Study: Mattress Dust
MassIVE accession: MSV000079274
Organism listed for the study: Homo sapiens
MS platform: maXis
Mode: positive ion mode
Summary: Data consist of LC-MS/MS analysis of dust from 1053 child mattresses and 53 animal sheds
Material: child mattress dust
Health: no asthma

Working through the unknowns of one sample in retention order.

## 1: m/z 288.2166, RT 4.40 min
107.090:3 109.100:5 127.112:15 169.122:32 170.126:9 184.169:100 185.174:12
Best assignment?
Ion formula probably C15H30NO4+. (p = 0.81).
Fragment ions: m/z 109.100 C8H13+; m/z 127.112 C8H15O+; m/z 169.122 C10H17O2+; m/z 184.169 C11H22NO+

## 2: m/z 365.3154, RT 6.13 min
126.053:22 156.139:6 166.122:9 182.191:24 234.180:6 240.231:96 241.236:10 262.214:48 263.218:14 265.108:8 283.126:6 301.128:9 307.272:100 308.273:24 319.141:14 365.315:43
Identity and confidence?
C22H41N2O2+; most likely C22H40N2O2 as [M+H]+. No structure assigned. This scan alone may not settle the call. (p = 0.85).
Fragment ions: m/z 156.139 C9H18NO+; m/z 166.122 C10H16NO+; m/z 182.191 C12H24N+; m/z 240.231 C15H30NO+; m/z 262.214 C17H28NO+; m/z 307.272 C19H35N2O+ (loss of C3H6O); m/z 365.315 precursor
Candidates for C22H40N2O2 [M+H]+, with the chance of each: CC1(C)CC2(CC(C)(C)N1)OC1(CCCCCCCCCCC1)NC2=O: 14%; CCCCCCN1C(=O)C2(CC(C)(C)NC(C)(C)C2)OC12CCCCC2: 9%; CC1(C)CC2(CC(C)(C)N1)OC(C1CCCCCCCCCC1)NC2=O: 5%; CCCCCCCCC1CC2(C1)NC(=O)C1(CC(C)(C)NC(C)(C)C1)O2: 4%; CC1(C)NCCC2(OC3(CCCCCCCCCCC3)NC2=O)C1(C)C: 3%; other: 65%

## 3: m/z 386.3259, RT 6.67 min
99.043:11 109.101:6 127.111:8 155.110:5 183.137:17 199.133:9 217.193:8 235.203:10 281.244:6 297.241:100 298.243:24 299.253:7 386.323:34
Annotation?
Formula candidates: C22H44NO4+ 0.72. Assuming C22H44NO4+: assigned ions: 297.241 C18H33O3+, 281.244 C18H33O2+, 199.133 C11H19O3+, 183.137 C11H19O2+, 127.111 C8H15O+, 109.101 C8H13+, 99.043 C5H7O2+. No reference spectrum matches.

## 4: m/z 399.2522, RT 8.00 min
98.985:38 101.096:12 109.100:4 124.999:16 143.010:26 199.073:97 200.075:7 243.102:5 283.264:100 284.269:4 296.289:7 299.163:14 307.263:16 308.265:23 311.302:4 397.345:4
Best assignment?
The ion is C18H40O7P+. Likely class: Organic phosphoric acids and derivatives. This scan alone may not settle the call. (p = 0.98).
Fragment ions: m/z 98.985 H4O4P+; m/z 101.096 C6H13O+; m/z 109.100 C8H13+; m/z 124.999 C2H6O4P+; m/z 143.010 C2H8O5P+; m/z 199.073 C6H16O5P+; m/z 243.102 C8H20O6P+; m/z 299.163 C12H28O6P+

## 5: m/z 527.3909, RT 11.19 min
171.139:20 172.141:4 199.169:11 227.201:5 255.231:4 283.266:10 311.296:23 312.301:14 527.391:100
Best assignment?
Formula candidates: C30H55O7+ 0.30; C28H56NaO7+ 0.26. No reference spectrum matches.

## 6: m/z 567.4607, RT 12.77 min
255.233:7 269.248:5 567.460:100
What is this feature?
[M+Na]+ of C32H64O6; probably 2-[2-[2-(2-dodecoxyethoxy)ethoxy]ethoxy]ethyl dodecanoate, CCCCCCCCCCCCOCCOCCOCCOCCOC(=O)CCCCCCCCCCC or a near isomer. This ion alone may not settle the call. (p = 0.70).
Fragment ions: m/z 255.233 C16H31O2+; m/z 269.248 C17H33O2+; m/z 567.460 precursor
